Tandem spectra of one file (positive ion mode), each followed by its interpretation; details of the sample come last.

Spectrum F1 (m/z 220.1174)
#1 55.9988	4
#2 56.0497	7 C3H6N+
#3 58.0652	100 C3H8N+
#4 59.0731	10
#5 60.0809	5 C3H10N+
#6 61.0107	5
#7 72.0806	6 C4H10N+
#8 107.0489	20 C7H7O+
#9 118.0410	30 C8H6O+•
#10 119.0490	82 C8H7O+
#11 121.0052	6
#12 127.1492	5
#13 133.0314	11
#14 135.0437	54 C8H7O2+
#15 162.0550	6
#16 163.0384	32
#17 178.1220	60
ID: Likely formula C9H17NO5 ([M+H]+, ion C9H18NO5+). Likely class: Carboxylic acids and derivatives. A better scan would help confirm this. RT = 1.3 min

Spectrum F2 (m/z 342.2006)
#1 64.0451	3
#2 70.0650	11 C4H8N+
#3 77.0679	3
#4 83.0603	6 C4H7N2+
#5 84.0805	7 C5H10N+
#6 86.0961	4
#7 93.0448	8 C5H5N2+
#8 95.0603	11 C5H7N2+
#9 110.0711	100 C5H8N3+
#10 112.0878	4
#11 116.0710	4 C5H10NO2+
#12 156.0765	20 C6H10N3O2+
#13 222.1114	4 C12H16NO3+
#14 296.1958	20 C15H26N3O3+
#15 342.2014	88 C16H28N3O5+ precursor
ID: Likely formula C16H27N3O5 ([M+H]+, ion C16H28N3O5+). Likely class: Carboxylic acids and derivatives. RT = 3.0 min.
Ranked candidates for C16H27N3O5 [M+H]+: O=C(CC(O)CCCCCCCO)NC(Cc1cnc[nH]1)C(=O)O (in silico) (16%); none of these (84%)

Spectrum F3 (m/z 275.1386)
#1 56.0496	2
#2 67.0543	2
#3 70.0651	100 C4H8N+
#4 74.0235	2
#5 74.0598	4
#6 84.0442	3
#7 86.0963	15 C5H12N+
#8 93.0697	2
#9 104.0526	2
#10 105.0691	1
#11 116.0704	9 C5H10NO2+
#12 118.0651	3
#13 130.0650	2
#14 132.0804	4 C9H10N+
#15 132.1017	3
#16 146.0595	2
#17 146.1173	3
#18 156.0807	4
#19 159.0909	7 C10H11N2+
#20 168.0809	1
#21 178.0849	1
#22 183.2272	2
#23 184.0755	8 C12H10NO+
#24 188.0701	3
#25 197.1276	2
#26 200.0833	1
#27 202.0858	7 C12H12NO2+
#28 275.1376	19 C15H19N2O3+ precursor
ID: Likely formula C15H18N2O3 ([M+H]+, ion C15H19N2O3+). Likely class: Carboxylic acids and derivatives. RT = 3.8 min

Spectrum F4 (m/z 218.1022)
#1 55.0180	4
#2 55.0545	4
#3 57.0700	8 C4H9+
#4 59.0492	7 C3H7O+
#5 60.0444	5 C2H6NO+
#6 67.0541	4 C5H7+
#7 69.0698	6 C5H9+
#8 70.0287	9 C3H4NO+
#9 72.0443	13 C3H6NO+
#10 73.0285	5 C3H5O2+
#11 80.9903	3
#12 85.0648	8 C5H9O+
#13 90.0548	100 C3H8NO2+
#14 95.0493	7 C6H7O+
#15 96.0808	3
#16 98.0235	13 C4H4NO2+
#17 99.0996	3
#18 103.0753	8 C5H11O2+
#19 116.0340	15 C4H6NO3+
#20 124.0754	15 C7H10NO+
#21 142.0859	8 C7H12NO2+
#22 144.0883	3
#23 174.1118	4
#24 184.0966	23
#25 192.0290	8
#26 202.1069	33
ID: The ion is C9H16NO5+. Likely class: Carboxylic acids and derivatives. A better scan would help confirm this. RT = 2.8 min

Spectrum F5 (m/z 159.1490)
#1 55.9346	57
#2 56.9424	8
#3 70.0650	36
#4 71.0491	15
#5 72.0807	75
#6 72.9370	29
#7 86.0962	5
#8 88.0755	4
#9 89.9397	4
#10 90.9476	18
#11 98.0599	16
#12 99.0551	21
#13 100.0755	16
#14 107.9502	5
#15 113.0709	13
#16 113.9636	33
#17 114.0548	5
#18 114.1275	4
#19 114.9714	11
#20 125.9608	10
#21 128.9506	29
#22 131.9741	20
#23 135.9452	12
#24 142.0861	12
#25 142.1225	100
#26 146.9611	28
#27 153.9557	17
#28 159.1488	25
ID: Likely formula C8H18N2O ([M+H]+, ion C8H19N2O+). Some main peaks are unassigned, so the spectrum may be mixed. RT = 1.2 min

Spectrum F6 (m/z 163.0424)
#1 55.0179	2
#2 57.0336	3
#3 61.0107	100 C2H5S+
#4 69.0334	6 C4H5O+
#5 71.0127	1
#6 75.0261	95 C3H7S+
#7 79.0501	1
#8 79.0543	1
#9 91.0543	2
#10 97.0282	13 C5H5O2+
#11 103.0211	8 C4H7OS+
#12 117.0696	1
#13 135.0434	1
#14 145.0318	10 C6H9O2S+
#15 145.0651	2
#16 163.0398	2
ID: Tentatively 5-methylsulfanyl-3-oxopentanoic acid, CSCCC(=O)CC(=O)O (C6H10O3S, [M+H]+). RT = 3.2 min.
Ranked candidates for C6H10O3S [M+H]+: 5-methylsulfanyl-3-oxopentanoic acid, CSCCC(=O)CC(=O)O (56%); 1,2-dihydroxy-5-(methylthio)pent-1-en-3-one, CSCCC(=O)C(O)=CO (13%); none of these (31%)

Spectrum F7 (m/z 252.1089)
#1 57.0337	2
#2 73.0284	2
#3 99.0441	1
#4 116.9659	3
#5 117.0543	3
#6 136.0616	100 C5H6N5+
#7 137.0456	33 C5H5N4O+
#8 138.0496	16
#9 144.9611	6
#10 193.0851	1
#11 229.0552	1
#12 234.0743	1
ID: Tentatively Deoxyadenosine, Nc1ncnc2c1ncn2C1CC(O)C(CO)O1 (C10H13N5O3, [M+H]+). RT = 1.5 min.
Ranked candidates for C10H13N5O3 [M+H]+: Deoxyadenosine, Nc1ncnc2c1ncn2C1CC(O)C(CO)O1 (59%); 5'-deoxyadenosine, CC1OC(n2cnc3c(N)ncnc32)C(O)C1O (4%); cordycepin, Nc1ncnc2c1ncn2C1OC(CO)CC1O (4%); none of these (33%)

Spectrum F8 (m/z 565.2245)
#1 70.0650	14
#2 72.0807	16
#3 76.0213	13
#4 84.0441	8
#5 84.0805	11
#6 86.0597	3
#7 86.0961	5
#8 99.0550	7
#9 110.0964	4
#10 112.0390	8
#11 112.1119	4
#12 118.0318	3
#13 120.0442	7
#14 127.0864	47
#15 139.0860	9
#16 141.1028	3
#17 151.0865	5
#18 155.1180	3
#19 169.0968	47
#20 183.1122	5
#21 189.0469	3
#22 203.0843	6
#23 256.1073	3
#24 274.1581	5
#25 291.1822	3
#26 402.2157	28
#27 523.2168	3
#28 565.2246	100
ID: By mass alone: 169.0968 C8H13N2O2+, 155.1180 C8H15N2O+, 151.0865 C8H11N2O+, 139.0860 C7H11N2O+, 127.0864 C6H11N2O+, 112.1119 C7H14N+, 112.0390 C5H6NO2+, 110.0964 C7H12N+, 99.0550 C4H7N2O+, 86.0961 C5H12N+, 86.0597 C4H8NO+, 84.0805 C5H10N+, 84.0441 C4H6NO+, 72.0807 C4H10N+, 70.0650 C4H8N+. RT = 3.8 min

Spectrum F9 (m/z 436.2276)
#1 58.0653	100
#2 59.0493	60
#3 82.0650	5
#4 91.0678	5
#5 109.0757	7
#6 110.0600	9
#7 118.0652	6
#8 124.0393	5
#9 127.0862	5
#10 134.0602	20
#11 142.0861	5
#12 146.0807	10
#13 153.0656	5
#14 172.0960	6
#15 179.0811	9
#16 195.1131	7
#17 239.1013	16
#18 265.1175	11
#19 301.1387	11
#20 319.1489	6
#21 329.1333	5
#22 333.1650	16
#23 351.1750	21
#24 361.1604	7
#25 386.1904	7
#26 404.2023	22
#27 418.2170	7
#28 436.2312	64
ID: Precursor loses CH4O to 404.2023. By mass alone: 153.0656 C7H9N2O2+, 146.0807 C6H12NO3+, 142.0861 C7H12NO2+, 118.0652 C8H8N+, 110.0600 C6H8NO+, 109.0757 C6H9N2+, 82.0650 C5H8N+, 59.0493 C3H7O+, 58.0653 C3H8N+. Candidate ion formulas, none certain: C18H34N3O9+ 0.30. RT = 1.7 min

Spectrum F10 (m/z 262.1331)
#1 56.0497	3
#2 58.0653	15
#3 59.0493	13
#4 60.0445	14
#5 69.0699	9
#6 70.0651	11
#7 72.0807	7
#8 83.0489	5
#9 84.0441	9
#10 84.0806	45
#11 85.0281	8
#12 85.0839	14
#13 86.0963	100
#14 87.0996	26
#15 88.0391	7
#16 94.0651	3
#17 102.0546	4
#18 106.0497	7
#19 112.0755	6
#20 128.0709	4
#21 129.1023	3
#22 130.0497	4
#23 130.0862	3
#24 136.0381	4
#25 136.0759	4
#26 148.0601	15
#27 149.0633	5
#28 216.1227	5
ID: By mass alone: 112.0755 C6H10NO+, 88.0391 C3H6NO2+, 86.0963 C5H12N+, 85.0281 C4H5O2+, 84.0806 C5H10N+, 84.0441 C4H6NO+, 83.0489 C5H7O+, 72.0807 C4H10N+, 70.0651 C4H8N+, 69.0699 C5H9+, 60.0445 C2H6NO+, 59.0493 C3H7O+, 58.0653 C3H8N+. RT = 1.1 min

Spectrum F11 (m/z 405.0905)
#1 70.0649	5 C4H8N+
#2 72.0807	3
#3 77.0054	4
#4 78.9670	6 CH3S2+
#5 84.0445	2
#6 84.0807	6 C5H10N+
#7 85.0646	4 C5H9O+
#8 86.0962	6 C5H12N+
#9 91.0326	3
#10 100.0755	2
#11 106.9982	19
#12 113.0597	3
#13 118.0318	5 C4H8NOS+
#14 124.0754	5 C7H10NO+
#15 130.0317	5 C5H8NOS+
#16 130.0860	3
#17 142.0859	17 C7H12NO2+
#18 145.0426	14 C5H9N2OS+
#19 157.0427	34 C6H9N2OS+
#20 157.1094	6
#21 173.0378	11 C6H9N2O2S+
#22 178.0358	4 C6H12NOS2+ (*CCC(=O)NCCSSC)
#23 183.0410	3
#24 184.0959	9 C9H14NO3+
#25 195.0639	2
#26 205.0460	2
#27 307.1138	100 C12H23N2O3S2+ (*CC(C)(C)C(O)C(=O)NCCC(=O)NCCSSC)
#28 405.0876	5 C12H26N2O7PS2+ precursor
ID: Likely CSSCCNC(=O)CCNC(=O)C(O)C(C)(C)COP(=O)(O)O (C12H25N2O7PS2, [M+H]+). RT = 3.9 min.
Ranked candidates for C12H25N2O7PS2 [M+H]+: CSSCCNC(=O)CCNC(=O)C(O)C(C)(C)COP(=O)(O)O (74%); none of these (26%)

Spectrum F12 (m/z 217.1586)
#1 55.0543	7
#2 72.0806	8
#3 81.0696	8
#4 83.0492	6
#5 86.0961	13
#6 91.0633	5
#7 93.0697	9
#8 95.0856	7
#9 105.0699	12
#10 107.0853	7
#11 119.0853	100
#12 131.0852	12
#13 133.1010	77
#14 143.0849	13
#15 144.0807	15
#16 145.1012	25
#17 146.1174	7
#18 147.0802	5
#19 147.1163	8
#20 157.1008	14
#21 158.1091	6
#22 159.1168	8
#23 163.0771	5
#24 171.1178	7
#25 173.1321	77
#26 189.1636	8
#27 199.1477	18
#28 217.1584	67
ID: Precursor loses H2O to 199.1477. By mass alone: 173.1321 C13H17+, 159.1168 C12H15+, 157.1008 C12H13+, 147.1163 C11H15+, 145.1012 C11H13+, 144.0807 C10H10N+, 143.0849 C11H11+, 133.1010 C10H13+, 131.0852 C10H11+, 119.0853 C9H11+, 107.0853 C8H11+, 105.0699 C8H9+, 95.0856 C7H11+, 93.0697 C7H9+, 83.0492 C5H7O+, 81.0696 C6H9+, 55.0543 C4H7+. RT = 4.0 min

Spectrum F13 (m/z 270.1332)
#1 57.0335	1
#2 57.0700	5 C4H9+
#3 60.0556	1
#4 67.0542	11 C5H7+
#5 69.0699	1
#6 69.9243	1
#7 70.0649	2 C4H8N+
#8 71.0490	2 C4H7O+
#9 84.0802	1
#10 85.0646	19 C5H9O+
#11 86.0963	4 C5H12N+
#12 95.0491	2 C6H7O+
#13 98.0598	7 C5H8NO+
#14 110.0596	1
#15 110.9793	1
#16 113.1070	2
#17 125.0469	17 C6H7NO2+•
#18 138.1274	1
#19 140.0703	45 C7H10NO2+
#20 141.1016	2
#21 166.1215	1
#22 177.1215	1
#23 180.1013	1
#24 183.1490	11
#25 211.1437	20
#26 224.1275	26 C12H18NO3+
#27 253.1653	2
#28 270.1328	100 C13H20NO5+ precursor
ID: Likely formula C13H19NO5 ([M+H]+, ion C13H20NO5+). A better scan would help confirm this. RT = 3.0 min

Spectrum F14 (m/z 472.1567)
#1 70.0650	12 C4H8N+
#2 72.0806	5 C4H10N+
#3 84.0805	10 C5H10N+
#4 86.0962	5 C5H12N+
#5 108.0557	4
#6 110.0711	6 C5H8N3+
#7 113.9492	2
#8 120.0442	8 C7H6NO+
#9 129.1021	3
#10 136.0500	3
#11 148.0391	2
#12 150.0771	2
#13 161.0447	2
#14 178.0720	100 C7H8N5O+
#15 179.0558	6 C7H7N4O2+
#16 193.0351	2
#17 297.1074	4 C13H17N2O6+
#18 343.1117	2
#19 472.1570	7 C20H22N7O7+ precursor
ID: Tentatively 10-Formyldihydrofolate, Nc1nc2c(c(=O)[nH]1)N=C(CN(C=O)c1ccc(C(=O)NC(CCC(=O)O)C(=O)O)cc1)CN2 (C20H21N7O7, [M+H]+). Likely class: Carboxylic acids and derivatives. RT = 3.1 min.
Ranked candidates for C20H21N7O7 [M+H]+: 10-Formyldihydrofolate, Nc1nc2c(c(=O)[nH]1)N=C(CN(C=O)c1ccc(C(=O)NC(CCC(=O)O)C(=O)O)cc1)CN2 (67%); Nc1nc2c(c(=O)[nH]1)N=C(CNc1ccc(C(=O)NC(CCC(=O)OC=O)C(=O)O)cc1)CN2 (7%); Nc1nc2c(c(=O)[nH]1)N(C=O)C(CNc1ccc(C(=O)NC(CCC(=O)O)C(=O)O)cc1)C=N2 (5%); Nc1nc2c(c(=O)[nH]1)N=C(CNc1ccc(C(=O)N(C=O)C(CCC(=O)O)C(=O)O)cc1)CN2 (4%); none of these (17%)

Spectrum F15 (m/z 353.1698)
#1 70.0650	5 C4H8N+
#2 72.0808	3
#3 84.0807	5 C5H10N+
#4 86.0963	5 C5H12N+
#5 110.0600	40 C6H8NO+
#6 120.1165	2
#7 136.0756	52 C8H10NO+
#8 140.0704	5 C7H10NO2+
#9 164.0703	87 C9H10NO2+
#10 177.0877	2
#11 182.0810	100 C9H12NO3+
#12 309.2657	3
#13 353.1670	4 C17H25N2O6+ precursor
ID: Tentative composition C17H25N2O6+. This ion alone may not settle the call. RT = 3.7 min

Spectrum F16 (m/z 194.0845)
#1 58.0652	4 C3H8N+
#2 59.0492	5 C3H7O+
#3 72.0443	99 C3H6NO+
#4 76.0392	5 C2H6NO2+
#5 79.0540	3
#6 81.0696	3
#7 88.0214	24 C3H6NS+
#8 89.0596	7 C4H9O2+
#9 92.0575	5
#10 93.0697	4
#11 105.0698	13
#12 106.0320	32 C3H8NOS+
#13 106.0731	6
#14 107.0489	4
#15 107.0853	7
#16 108.0887	4
#17 119.0851	3
#18 131.0851	3
#19 132.0476	100 C5H10NOS+
#20 133.1010	36
#21 134.1043	35
#22 135.0437	19
#23 147.1166	12
#24 148.1202	14
#25 165.1273	3
#26 166.1303	2
#27 175.1113	3
#28 176.1148	4
ID: Likely formula C7H15NO3S ([M+H]+, ion C7H16NO3S+). RT = 4.0 min.
Ranked candidates for C7H15NO3S [M+H]+: CN(C)C(=S)OCCOCCO (in silico) (10%); CC(OCCO)SC(=O)N(C)C (in silico) (3%); none of these (87%)

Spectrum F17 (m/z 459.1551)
#1 55.0544	9 C4H7+
#2 61.0108	6 C2H5S+
#3 70.0651	8 C4H8N+
#4 72.0443	16 C3H6NO+
#5 72.0807	7 C4H10N+
#6 78.0371	8 C2H8NS+
#7 83.0490	6 C5H7O+
#8 84.0806	7 C5H10N+
#9 85.0647	6 C5H9O+
#10 86.0963	13 C5H12N+
#11 88.0214	17 C3H6NS+
#12 99.0554	13 C4H7N2O+
#13 113.0593	5 C6H9O2+
#14 114.0370	8 C5H8NS+
#15 124.0756	9 C7H10NO+
#16 132.0477	15 C5H10NOS+
#17 142.0863	24 C7H12NO2+
#18 149.0743	5 C5H13N2OS+
#19 159.0589	12 C6H11N2OS+
#20 175.0531	5
#21 177.0694	7
#22 183.0417	4 C5H12O5P+
#23 184.0964	10 C9H14NO3+
#24 243.1159	7 C11H19N2O2S+
#25 261.1256	29
#26 359.1035	7 C11H24N2O7PS+
#27 361.1781	100 C16H29N2O5S+
#28 459.1586	6 C16H32N2O9PS+ precursor
ID: Tentative composition C16H32N2O9PS+. RT = 3.7 min

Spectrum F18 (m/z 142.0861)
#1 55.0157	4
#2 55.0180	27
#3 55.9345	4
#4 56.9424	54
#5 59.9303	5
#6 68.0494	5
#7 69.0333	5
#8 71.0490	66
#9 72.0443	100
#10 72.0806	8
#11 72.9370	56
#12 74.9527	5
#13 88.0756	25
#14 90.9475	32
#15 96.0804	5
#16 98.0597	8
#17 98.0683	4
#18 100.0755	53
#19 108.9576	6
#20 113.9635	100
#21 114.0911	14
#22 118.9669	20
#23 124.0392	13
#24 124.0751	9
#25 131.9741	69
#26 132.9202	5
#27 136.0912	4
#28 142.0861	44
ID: The ion is C7H12NO2+. RT = 2.5 min

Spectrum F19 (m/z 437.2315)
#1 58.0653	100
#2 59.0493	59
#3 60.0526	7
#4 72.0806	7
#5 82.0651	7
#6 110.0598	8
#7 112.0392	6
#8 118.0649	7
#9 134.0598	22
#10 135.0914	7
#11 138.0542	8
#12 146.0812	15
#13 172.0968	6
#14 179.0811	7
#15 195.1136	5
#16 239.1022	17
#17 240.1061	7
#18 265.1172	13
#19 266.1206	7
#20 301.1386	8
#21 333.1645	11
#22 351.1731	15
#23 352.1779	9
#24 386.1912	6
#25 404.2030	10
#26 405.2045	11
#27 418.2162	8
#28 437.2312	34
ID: Precursor loses CH4O to 405.2045. By mass alone: 172.0968 C8H14NO3+, 146.0812 C6H12NO3+, 135.0914 C8H11N2+, 118.0649 C8H8N+, 112.0392 C5H6NO2+, 110.0598 C6H8NO+, 82.0651 C5H8N+, 72.0806 C4H10N+, 59.0493 C3H7O+, 58.0653 C3H8N+. RT = 1.4 min

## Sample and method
Species: Mus musculus
MS platform: Q Exactive
Material: feces
Extract: 70% methanol
Genotype: wild type
Project: BAAT knockout mouse metabolome
Tags: Mouse, bile acid, BAAT
